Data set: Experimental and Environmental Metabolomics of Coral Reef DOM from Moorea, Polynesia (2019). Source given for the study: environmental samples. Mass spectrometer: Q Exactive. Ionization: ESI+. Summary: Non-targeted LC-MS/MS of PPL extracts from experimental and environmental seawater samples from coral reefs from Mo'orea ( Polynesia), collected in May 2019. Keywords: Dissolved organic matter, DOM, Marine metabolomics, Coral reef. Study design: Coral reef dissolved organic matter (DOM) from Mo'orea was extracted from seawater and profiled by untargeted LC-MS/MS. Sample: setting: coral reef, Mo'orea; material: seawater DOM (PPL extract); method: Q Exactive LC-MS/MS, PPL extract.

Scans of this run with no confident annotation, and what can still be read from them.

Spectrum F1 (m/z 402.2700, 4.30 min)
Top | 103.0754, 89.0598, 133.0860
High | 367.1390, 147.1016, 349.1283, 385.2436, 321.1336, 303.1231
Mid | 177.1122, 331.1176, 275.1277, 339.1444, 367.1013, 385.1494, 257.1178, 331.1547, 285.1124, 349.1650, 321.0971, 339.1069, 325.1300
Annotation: Tentatively COCCOCCOCCOCCOCCOCCOCCOCCO or a related isomer (C17H36O9, [M+NH4]+).
Structure candidates for C17H36O9 [M+NH4]+, most likely first: COCCOCCOCCOCCOCCOCCOCCOCCO 0.35; other 0.65
Annotated peaks: 89.0598: C4H9O2+; 103.0754: C5H11O2+; 133.0860: C6H13O3+; 147.1016: C7H15O3+; 177.1122: C8H17O4+; 385.2436: C17H37O9+ (NH3 lost)

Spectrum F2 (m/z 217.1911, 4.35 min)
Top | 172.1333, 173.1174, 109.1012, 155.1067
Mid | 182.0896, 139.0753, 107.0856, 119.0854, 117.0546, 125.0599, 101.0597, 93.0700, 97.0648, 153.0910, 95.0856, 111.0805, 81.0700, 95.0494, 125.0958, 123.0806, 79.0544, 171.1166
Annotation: The ion at 109.1012 would be the monomer if this is a proton-bound dimer. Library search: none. No confident formula. Neutral losses: C2H7N to 172.1333. Low-mass fragments fit 172.1333 C9H18NO2+, 109.1012 C8H13+, 101.0597 C5H9O2+, 95.0856 C7H11+, 81.0700 C6H9+.

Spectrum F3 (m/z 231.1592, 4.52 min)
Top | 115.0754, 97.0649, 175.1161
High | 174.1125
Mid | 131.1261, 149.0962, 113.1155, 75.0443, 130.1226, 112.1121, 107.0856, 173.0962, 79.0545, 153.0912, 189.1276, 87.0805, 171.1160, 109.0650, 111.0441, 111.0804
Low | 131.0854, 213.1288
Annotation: The ion is C12H23O4+. A better scan would help confirm this.
Annotated peaks: 75.0443: C3H7O2+ (C9H16O2 lost); 79.0545: C6H7+ (C6H16O4 lost); 87.0805: C5H11O+ (C7H12O3 lost); 97.0649: C6H9O+ (C6H14O3 lost); 107.0856: C8H11+ (C4H12O4 lost); 109.0650: C7H9O+ (C5H14O3 lost); 111.0441: C6H7O2+ (C6H16O2 lost); 111.0804: C7H11O+ (C5H12O3 lost); 115.0754: C6H11O2+ (C6H12O2 lost); 131.0854: C10H11+ (C2H12O4 lost); 149.0962: C10H13O+ (C2H10O3 lost); 153.0912: C9H13O2+ (C3H10O2 lost)

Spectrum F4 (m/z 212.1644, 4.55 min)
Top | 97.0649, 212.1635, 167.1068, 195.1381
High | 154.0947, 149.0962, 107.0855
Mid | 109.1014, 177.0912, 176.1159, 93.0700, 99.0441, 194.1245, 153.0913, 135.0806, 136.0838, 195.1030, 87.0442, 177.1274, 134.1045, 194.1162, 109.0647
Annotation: The ion is C12H22NO2+. A better scan would help confirm this.
Annotated peaks: 87.0442: C4H7O2+ (C8H15N lost); 93.0700: C7H9+ (C5H13NO2 lost); 97.0649: C6H9O+ (C6H13NO lost); 99.0441: C5H7O2+ (C7H15N lost); 107.0855: C8H11+ (C4H11NO2 lost); 109.0647: C7H9O+ (C5H13NO lost); 109.1014: C8H13+ (C4H9NO2 lost); 135.0806: C9H11O+ (C3H11NO lost); 149.0962: C10H13O+ (C2H9NO lost); 153.0913: C9H13O2+ (C3H9N lost); 167.1068: C10H15O2+ (C2H7N lost); 177.1274: C12H17O+ (H2O + NH3 lost); 195.1381: C12H19O2+ (NH3 lost); 212.1635: C12H22NO2+ (precursor)

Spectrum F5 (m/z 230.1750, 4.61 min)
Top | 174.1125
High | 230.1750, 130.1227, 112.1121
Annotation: Likely Icaridin, CCC(C)OC(=O)N1CCCCC1CCO (C12H23NO3, [M+H]+). Class: Piperidines.
Structure candidates for C12H23NO3 [M+H]+, most likely first: Icaridin, CCC(C)OC(=O)N1CCCCC1CCO 0.81; other 0.19
Annotated peaks: 112.1121: C7H14N+ (C5H10O3 lost); 130.1227: C7H16NO+ from *N1CCCCC1CCO; 174.1125: C8H16NO3+ from *OC(=O)N1CCCCC1CCO; 230.1750: C12H24NO3+ (precursor)

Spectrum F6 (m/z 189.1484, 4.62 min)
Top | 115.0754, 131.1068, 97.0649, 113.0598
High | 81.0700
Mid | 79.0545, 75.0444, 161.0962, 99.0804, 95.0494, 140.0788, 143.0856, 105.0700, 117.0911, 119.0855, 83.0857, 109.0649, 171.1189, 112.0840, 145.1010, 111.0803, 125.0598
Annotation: C10H21O3+; most likely C10H20O3 as [M+H]+. No structure assigned.
Annotated peaks: 75.0444: C3H7O2+ (C7H14O lost); 79.0545: C6H7+ (C4H14O3 lost); 81.0700: C6H9+ (C4H12O3 lost); 83.0857: C6H11+ (C4H10O3 lost); 95.0494: C6H7O+ (C4H14O2 lost); 97.0649: C6H9O+ (C4H12O2 lost); 99.0804: C6H11O+ (C4H10O2 lost); 105.0700: C8H9+ (C2H12O3 lost); 109.0649: C7H9O+ (C3H12O2 lost); 111.0803: C7H11O+ (C3H10O2 lost); 115.0754: C6H11O2+ (C4H10O lost); 117.0911: C6H13O2+ (C4H8O lost); 119.0855: C9H11+ (CH10O3 lost); 131.1068: C7H15O2+ (C3H6O lost)

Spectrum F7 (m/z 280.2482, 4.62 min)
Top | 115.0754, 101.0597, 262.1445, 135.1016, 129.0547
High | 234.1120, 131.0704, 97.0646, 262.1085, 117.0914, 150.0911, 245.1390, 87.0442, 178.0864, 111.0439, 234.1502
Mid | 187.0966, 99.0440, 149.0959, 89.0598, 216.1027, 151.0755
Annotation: Best ion formula, uncertain: C14H34NO4+. The call may need more than this one scan.
Structure candidates for C14H30O4 [M+NH4]+, most likely first: 1-[2-[2-(2-butoxyethoxy)ethoxy]ethoxy]butane, CCCCOCCOCCOCCOCCCC 0.38; other 0.62
Annotated peaks: 87.0442: C4H7O2+ (C10H27NO2 lost); 97.0646: C6H9O+ (C8H25NO3 lost); 99.0440: C5H7O2+ (C9H27NO2 lost); 101.0597: C5H9O2+ (C9H25NO2 lost); 115.0754: C6H11O2+ (C8H23NO2 lost); 117.0914: C6H13O2+ (C8H21NO2 lost); 131.0704: C6H11O3+ (C8H23NO lost); 135.1016: C6H15O3+ (C8H19NO lost)

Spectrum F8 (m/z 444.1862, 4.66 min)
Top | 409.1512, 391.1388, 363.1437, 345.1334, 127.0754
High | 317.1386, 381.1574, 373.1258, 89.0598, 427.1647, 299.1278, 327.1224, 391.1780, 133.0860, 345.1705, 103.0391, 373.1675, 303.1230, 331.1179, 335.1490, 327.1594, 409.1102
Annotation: C20H30NO10+; most likely C20H26O10 as [M+NH4]+. No structure assigned.
Annotated peaks: 89.0598: C4H9O2+; 103.0391: C4H7O3+; 127.0754: C7H11O2+; 133.0860: C6H13O3+; 299.1278: C18H19O4+ (C2H11NO6 lost); 303.1230: C17H19O5+ (C3H11NO5 lost); 317.1386: C18H21O5+ (C2H9NO5 lost); 327.1224: C19H19O5+ (CH11NO5 lost); 331.1179: C18H19O6+ (C2H11NO4 lost); 335.1490: C18H23O6+ (C2H7NO4 lost); 345.1334: C19H21O6+ (CH9NO4 lost); 363.1437: C19H23O7+ (CH7NO3 lost); 391.1388: C20H23O8+ (2 H2O + NH3 lost)

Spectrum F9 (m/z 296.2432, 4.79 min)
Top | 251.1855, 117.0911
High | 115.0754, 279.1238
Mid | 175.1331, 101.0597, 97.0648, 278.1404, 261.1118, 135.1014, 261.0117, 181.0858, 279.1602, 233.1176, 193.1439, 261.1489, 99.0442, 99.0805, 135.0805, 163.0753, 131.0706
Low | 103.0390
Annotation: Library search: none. No confident formula. Neutral losses: C2H7N to 251.1855. Low-mass fragments fit 135.1014 C6H15O3+.

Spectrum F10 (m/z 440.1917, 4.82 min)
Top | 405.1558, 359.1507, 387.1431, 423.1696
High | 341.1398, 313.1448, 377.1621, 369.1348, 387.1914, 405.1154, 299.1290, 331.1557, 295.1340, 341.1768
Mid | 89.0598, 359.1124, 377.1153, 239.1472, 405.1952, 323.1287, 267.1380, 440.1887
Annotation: C21H30NO9+; most likely C21H26O9 as [M+NH4]+. No structure assigned.

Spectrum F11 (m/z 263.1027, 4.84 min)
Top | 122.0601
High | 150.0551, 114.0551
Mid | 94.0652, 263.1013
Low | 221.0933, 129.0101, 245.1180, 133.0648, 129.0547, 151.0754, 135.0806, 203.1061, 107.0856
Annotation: Tentatively Pukeleimide E, C=C1CC(=CC(=O)N2CC(OC)=CC2=O)N(C)C1=O (C13H14N2O4, [M+H]+).
Structure candidates for C13H14N2O4 [M+H]+, most likely first: Pukeleimide E, C=C1CC(=CC(=O)N2CC(OC)=CC2=O)N(C)C1=O 0.64; other 0.36
Annotated peaks: 94.0652: C6H8N+ (C7H7NO4 lost); 114.0551: C5H8NO2+ (C8H7NO2 lost); 122.0601: C7H8NO+ (C6H7NO3 lost); 150.0551: C8H8NO2+ (C5H7NO2 lost); 263.1013: C13H15N2O4+ (precursor)

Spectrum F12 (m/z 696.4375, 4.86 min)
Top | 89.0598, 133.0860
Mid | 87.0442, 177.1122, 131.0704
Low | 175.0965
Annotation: Likely HO-PEG15-OH, OCCOCCOCCOCCOCCOCCOCCOCCOCCOCCOCCOCCOCCOCCOCCO (C30H62O16, [M+NH4]+). Class: Organooxygen compounds.
Structure candidates for C30H62O16 [M+NH4]+, most likely first: HO-PEG15-OH, OCCOCCOCCOCCOCCOCCOCCOCCOCCOCCOCCOCCOCCOCCOCCO 0.89; other 0.11
Annotated peaks: 87.0442: C4H7O2+; 89.0598: C4H9O2+ from *CCOCCO; 131.0704: C6H11O3+; 133.0860: C6H13O3+ from *CCOCCOCCO; 177.1122: C8H17O4+ from *CCOCCOCCOCCO

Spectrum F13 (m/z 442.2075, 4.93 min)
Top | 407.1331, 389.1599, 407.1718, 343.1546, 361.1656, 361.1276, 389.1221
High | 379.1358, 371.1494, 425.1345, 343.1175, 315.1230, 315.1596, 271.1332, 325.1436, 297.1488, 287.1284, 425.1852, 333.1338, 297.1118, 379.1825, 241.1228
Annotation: The ion is C21H32NO9+.
Annotated peaks: 241.1228: C16H17O2+; 297.1118: C18H17O4+ (C3H15NO5 lost); 297.1488: C19H21O3+ (C2H11NO6 lost); 315.1230: C18H19O5+ (C3H13NO4 lost); 315.1596: C19H23O4+ (C2H9NO5 lost); 325.1436: C20H21O4+ (CH11NO5 lost); 333.1338: C18H21O6+ (C3H11NO3 lost); 343.1175: C19H19O6+ (C2H13NO3 lost); 343.1546: C20H23O5+ (CH9NO4 lost); 361.1276: C19H21O7+ (C2H11NO2 lost); 361.1656: C20H25O6+ (CH7NO3 lost); 371.1494: C21H23O6+ (H9NO3 lost); 389.1599: C21H25O7+ (2 H2O + NH3 lost)

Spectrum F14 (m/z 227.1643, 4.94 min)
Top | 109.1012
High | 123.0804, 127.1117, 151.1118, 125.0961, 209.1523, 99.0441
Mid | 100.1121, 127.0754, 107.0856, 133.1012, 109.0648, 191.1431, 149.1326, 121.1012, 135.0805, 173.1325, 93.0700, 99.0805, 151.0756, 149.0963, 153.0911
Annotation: C13H23O3+; most likely C13H22O3 as [M+H]+. No structure assigned.
Structure candidates for C13H22O3 [M+H]+, most likely first: 6,6-dimethyl-2,5,10-undecanetrione, CC(=O)CCCC(C)(C)C(=O)CCC(C)=O 0.19; other 0.81
Annotated peaks: 93.0700: C7H9+ (C6H14O3 lost); 99.0441: C5H7O2+ (C8H16O lost); 99.0805: C6H11O+ (C7H12O2 lost); 107.0856: C8H11+ (C5H12O3 lost); 109.0648: C7H9O+ (C6H14O2 lost); 109.1012: C8H13+ (C5H10O3 lost); 125.0961: C8H13O+ (C5H10O2 lost); 127.0754: C7H11O2+ (C6H12O lost); 127.1117: C8H15O+ (C5H8O2 lost); 133.1012: C10H13+ (C3H10O3 lost); 149.0963: C10H13O+ (C3H10O2 lost); 149.1326: C11H17+ (C2H6O3 lost); 151.1118: C10H15O+ (C3H8O2 lost); 153.0911: C9H13O2+ (C4H10O lost); 173.1325: C13H17+ (3 H2O lost); 191.1431: C13H19O+ (2 H2O lost)

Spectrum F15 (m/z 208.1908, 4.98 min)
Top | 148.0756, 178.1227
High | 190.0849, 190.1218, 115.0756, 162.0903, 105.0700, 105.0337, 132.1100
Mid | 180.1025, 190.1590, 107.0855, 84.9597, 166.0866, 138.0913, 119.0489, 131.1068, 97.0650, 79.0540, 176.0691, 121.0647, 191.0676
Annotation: Best ion formula, uncertain: C10H26NO3+. The call may need more than this one scan. Much of the strong signal is not assigned to this ion.

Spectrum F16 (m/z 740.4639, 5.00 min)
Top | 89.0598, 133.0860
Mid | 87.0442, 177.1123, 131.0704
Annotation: Likely HO-PEG16-OH, OCCOCCOCCOCCOCCOCCOCCOCCOCCOCCOCCOCCOCCOCCOCCOCCO (C32H66O17, [M+NH4]+). Class: Organooxygen compounds.
Structure candidates for C32H66O17 [M+NH4]+, most likely first: HO-PEG16-OH, OCCOCCOCCOCCOCCOCCOCCOCCOCCOCCOCCOCCOCCOCCOCCOCCO 0.84; other 0.16
Annotated peaks: 87.0442: C4H7O2+; 89.0598: C4H9O2+ from *CCOCCO; 131.0704: C6H11O3+; 133.0860: C6H13O3+ from *CCOCCOCCO; 177.1123: C8H17O4+ from *CCOCCOCCOCCO

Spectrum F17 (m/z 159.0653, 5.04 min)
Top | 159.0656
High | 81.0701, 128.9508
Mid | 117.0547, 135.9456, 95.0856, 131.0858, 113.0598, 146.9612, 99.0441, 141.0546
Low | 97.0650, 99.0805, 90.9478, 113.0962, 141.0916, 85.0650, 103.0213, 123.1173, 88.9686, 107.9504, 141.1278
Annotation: C7H11O4+; most likely C7H10O4 as [M+H]+. No structure assigned.

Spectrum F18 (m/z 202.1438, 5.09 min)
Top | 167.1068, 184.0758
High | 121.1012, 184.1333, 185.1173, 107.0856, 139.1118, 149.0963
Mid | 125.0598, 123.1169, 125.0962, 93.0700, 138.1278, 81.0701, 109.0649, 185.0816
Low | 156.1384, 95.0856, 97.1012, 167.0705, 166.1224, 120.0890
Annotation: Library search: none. No confident formula. Neutral losses: NH3 to 185.1173, H2O to 184.1333, H2O + NH3 to 167.1068. Low-mass fragments fit 139.1118 C9H15O+, 138.1278 C9H16N+, 125.0962 C8H13O+, 123.1169 C9H15+, 81.0701 C6H9+.

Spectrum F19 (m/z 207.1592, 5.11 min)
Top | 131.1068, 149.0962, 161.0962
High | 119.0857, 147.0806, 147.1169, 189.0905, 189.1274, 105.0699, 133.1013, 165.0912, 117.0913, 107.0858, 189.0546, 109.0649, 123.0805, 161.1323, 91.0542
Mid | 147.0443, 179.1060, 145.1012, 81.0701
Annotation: C10H23O4+; most likely C10H22O4 as [M+H]+. No structure assigned.

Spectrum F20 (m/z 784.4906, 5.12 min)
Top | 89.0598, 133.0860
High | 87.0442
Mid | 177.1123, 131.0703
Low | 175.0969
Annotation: Likely HO-PEG17-OH, OCCOCCOCCOCCOCCOCCOCCOCCOCCOCCOCCOCCOCCOCCOCCOCCOCCO (C34H70O18, [M+NH4]+). Class: Organooxygen compounds.
Structure candidates for C34H70O18 [M+NH4]+, most likely first: HO-PEG17-OH, OCCOCCOCCOCCOCCOCCOCCOCCOCCOCCOCCOCCOCCOCCOCCOCCOCCO 0.87; other 0.13
Annotated peaks: 87.0442: C4H7O2+; 89.0598: C4H9O2+ from *CCOCCO; 131.0703: C6H11O3+; 133.0860: C6H13O3+ from *CCOCCOCCO; 177.1123: C8H17O4+ from *CCOCCOCCOCCO

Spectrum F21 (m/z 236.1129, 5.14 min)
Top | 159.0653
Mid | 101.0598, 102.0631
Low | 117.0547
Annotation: Likely triacetin, CC(=O)OCC(COC(C)=O)OC(C)=O (C9H14O6, [M+NH4]+).
Structure candidates for C9H14O6 [M+NH4]+, most likely first: triacetin, CC(=O)OCC(COC(C)=O)OC(C)=O 0.73; 1,1-diacetyloxypropan-2-yl acetate, CC(=O)OC(C)C(OC(C)=O)OC(C)=O 0.06; other 0.21
Annotated peaks: 101.0598: C5H9O2+ (C4H9NO4 lost); 159.0653: C7H11O4+ (C2H7NO2 lost)

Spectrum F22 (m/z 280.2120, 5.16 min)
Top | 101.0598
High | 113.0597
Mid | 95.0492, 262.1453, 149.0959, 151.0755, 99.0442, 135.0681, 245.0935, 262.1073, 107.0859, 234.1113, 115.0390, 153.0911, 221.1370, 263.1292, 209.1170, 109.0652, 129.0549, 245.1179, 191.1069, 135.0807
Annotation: C13H30NO5+; most likely C13H26O5 as [M+NH4]+. No structure assigned. A better scan would help confirm this.
Annotated peaks: 95.0492: C6H7O+ (C7H23NO4 lost); 99.0442: C5H7O2+ (C8H23NO3 lost); 101.0598: C5H9O2+ (C8H21NO3 lost); 107.0859: C8H11+ (C5H19NO5 lost); 109.0652: C7H9O+ (C6H21NO4 lost); 113.0597: C6H9O2+ (C7H21NO3 lost); 115.0390: C5H7O3+ (C8H23NO2 lost); 129.0549: C6H9O3+ (C7H21NO2 lost); 135.0807: C9H11O+ (C4H19NO4 lost); 149.0959: C10H13O+ (C3H17NO4 lost); 151.0755: C9H11O2+ (C4H19NO3 lost); 153.0911: C9H13O2+ (C4H17NO3 lost)
